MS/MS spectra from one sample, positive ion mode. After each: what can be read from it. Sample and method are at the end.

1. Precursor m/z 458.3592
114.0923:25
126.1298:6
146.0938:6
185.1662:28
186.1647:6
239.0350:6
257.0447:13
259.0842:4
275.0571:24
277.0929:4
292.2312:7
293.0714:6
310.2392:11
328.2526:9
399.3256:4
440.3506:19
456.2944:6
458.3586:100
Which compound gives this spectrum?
Losses from the precursor: H2O to 440.3506. Low-mass fragments fit 126.1298 C8H16N+. Elutes at 4.0 min.

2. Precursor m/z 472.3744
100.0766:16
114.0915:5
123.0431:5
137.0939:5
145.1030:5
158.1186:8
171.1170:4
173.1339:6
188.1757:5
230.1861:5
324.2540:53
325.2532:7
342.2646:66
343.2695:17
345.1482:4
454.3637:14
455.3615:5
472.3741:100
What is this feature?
Ion formula probably C25H50N3O5+. This scan alone may not settle the call. Confidence 0.84. Elutes at 4.4 min.
Peaks:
472.3741 C25H50N3O5+ precursor
454.3637 C25H48N3O4+ (loss of H2O)
342.2646 C19H36NO4+
230.1861 C11H24N3O2+
188.1757 C9H22N3O+
173.1339 C13H17+
171.1170 C13H15+
158.1186 C8H16NO2+
145.1030 C11H13+
137.0939 C4H13N2O3+
114.0915 C6H12NO+
100.0766 C5H10NO+

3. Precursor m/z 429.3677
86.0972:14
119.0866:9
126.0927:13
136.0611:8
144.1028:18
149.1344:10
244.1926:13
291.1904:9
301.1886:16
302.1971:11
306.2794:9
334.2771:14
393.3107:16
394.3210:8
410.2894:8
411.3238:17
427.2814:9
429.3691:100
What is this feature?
Low-mass fragments fit 149.1344 C11H17+, 86.0972 C5H12N+. Elutes at 4.5 min.

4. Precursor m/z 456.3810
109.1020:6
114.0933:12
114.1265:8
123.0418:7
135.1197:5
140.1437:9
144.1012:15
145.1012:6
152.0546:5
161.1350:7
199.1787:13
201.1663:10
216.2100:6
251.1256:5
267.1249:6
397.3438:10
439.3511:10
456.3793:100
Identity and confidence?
Low-mass fragments fit 140.1437 C9H18N+, 114.1265 C7H16N+. Elutes at 4.5 min.

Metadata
Organism: Ceratotherium simum simum
Instrument: maXis
Study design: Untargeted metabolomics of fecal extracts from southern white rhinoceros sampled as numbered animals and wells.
Sample: extract: methanol; material: feces; method: C18 RP-UHPLC, positive mode, Bruker maXis Impact
Project: SD Zoo - TheWilds - Maxis
MassIVE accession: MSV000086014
